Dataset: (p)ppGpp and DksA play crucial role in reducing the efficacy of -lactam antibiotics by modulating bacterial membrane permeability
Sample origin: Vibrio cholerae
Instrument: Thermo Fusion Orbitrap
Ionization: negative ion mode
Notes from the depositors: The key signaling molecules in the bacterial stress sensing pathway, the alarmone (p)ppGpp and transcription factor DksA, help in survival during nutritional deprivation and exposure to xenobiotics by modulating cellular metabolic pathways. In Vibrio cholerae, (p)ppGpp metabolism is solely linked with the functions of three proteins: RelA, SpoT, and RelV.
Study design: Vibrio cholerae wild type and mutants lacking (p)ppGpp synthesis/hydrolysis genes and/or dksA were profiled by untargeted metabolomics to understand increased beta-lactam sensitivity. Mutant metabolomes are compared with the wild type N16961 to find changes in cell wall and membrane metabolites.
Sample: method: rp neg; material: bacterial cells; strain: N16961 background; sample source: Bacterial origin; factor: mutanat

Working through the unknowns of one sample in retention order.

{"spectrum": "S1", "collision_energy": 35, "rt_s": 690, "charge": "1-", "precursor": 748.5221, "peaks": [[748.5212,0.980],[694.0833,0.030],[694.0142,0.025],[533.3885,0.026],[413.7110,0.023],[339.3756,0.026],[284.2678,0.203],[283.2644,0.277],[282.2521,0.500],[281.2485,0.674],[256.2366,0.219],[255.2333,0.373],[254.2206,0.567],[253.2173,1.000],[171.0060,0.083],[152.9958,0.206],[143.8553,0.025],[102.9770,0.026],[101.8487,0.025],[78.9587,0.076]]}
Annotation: Best ion formula, uncertain: C40H76O10P-.

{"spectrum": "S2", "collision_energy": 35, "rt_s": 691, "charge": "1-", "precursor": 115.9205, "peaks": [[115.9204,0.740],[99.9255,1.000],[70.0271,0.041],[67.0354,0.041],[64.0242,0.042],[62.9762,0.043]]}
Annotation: Reads as inorganic or metal-containing ion.

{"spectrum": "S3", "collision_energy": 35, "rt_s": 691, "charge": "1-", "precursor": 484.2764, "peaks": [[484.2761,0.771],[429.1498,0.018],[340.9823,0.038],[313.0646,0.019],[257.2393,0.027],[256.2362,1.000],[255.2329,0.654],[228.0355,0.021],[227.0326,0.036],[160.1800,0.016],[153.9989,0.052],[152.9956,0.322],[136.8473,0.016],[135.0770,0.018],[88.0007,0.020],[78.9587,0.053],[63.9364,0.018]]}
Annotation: Composition C22H44O9P-; not identified further. What was isolated is the M+1 isotope of that ion.

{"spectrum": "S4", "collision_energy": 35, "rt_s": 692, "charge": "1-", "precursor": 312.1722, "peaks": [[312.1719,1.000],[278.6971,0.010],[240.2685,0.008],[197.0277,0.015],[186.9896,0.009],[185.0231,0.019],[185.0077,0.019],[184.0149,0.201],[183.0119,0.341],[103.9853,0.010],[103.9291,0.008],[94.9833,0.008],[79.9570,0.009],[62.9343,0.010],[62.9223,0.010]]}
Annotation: Ion C17H27O3S-, likely [M-H]- of C17H28O3S; structure open. Class: Benzene and substituted derivatives. What was isolated is the M+1 isotope of that ion.

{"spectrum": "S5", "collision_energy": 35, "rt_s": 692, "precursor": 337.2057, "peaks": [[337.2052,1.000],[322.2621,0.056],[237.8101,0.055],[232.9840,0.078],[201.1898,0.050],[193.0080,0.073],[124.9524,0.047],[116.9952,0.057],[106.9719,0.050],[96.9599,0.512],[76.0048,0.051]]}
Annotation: [M-H]- of C16H34O5S; probably 2-tetradecoxyethyl hydrogen sulfate, CCCCCCCCCCCCCCOCCOS(=O)(=O)O or a near isomer. A better scan would help confirm this.
Possible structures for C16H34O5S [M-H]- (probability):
2-tetradecoxyethyl hydrogen sulfate, CCCCCCCCCCCCCCOCCOS(=O)(=O)O, p=75%
something else, p=25%
Fragment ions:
m/z 96.9599 HO4S-
m/z 337.2052 C16H33O5S- precursor

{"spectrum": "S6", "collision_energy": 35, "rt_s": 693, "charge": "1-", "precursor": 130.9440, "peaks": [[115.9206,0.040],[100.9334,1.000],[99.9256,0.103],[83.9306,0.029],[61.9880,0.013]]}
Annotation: Reads as inorganic or metal-containing ion.

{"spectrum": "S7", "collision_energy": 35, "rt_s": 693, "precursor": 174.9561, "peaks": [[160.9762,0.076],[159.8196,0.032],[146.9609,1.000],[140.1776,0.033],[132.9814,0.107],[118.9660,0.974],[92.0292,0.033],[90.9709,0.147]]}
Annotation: Likely calcium adduct ion: CaC3H3O6-.

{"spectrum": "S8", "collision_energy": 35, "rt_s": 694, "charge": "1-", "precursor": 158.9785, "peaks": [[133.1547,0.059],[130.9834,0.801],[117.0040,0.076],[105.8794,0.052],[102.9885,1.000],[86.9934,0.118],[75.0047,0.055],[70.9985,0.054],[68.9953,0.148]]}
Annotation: Likely magnesium adduct ion: MgC3H3O6-.
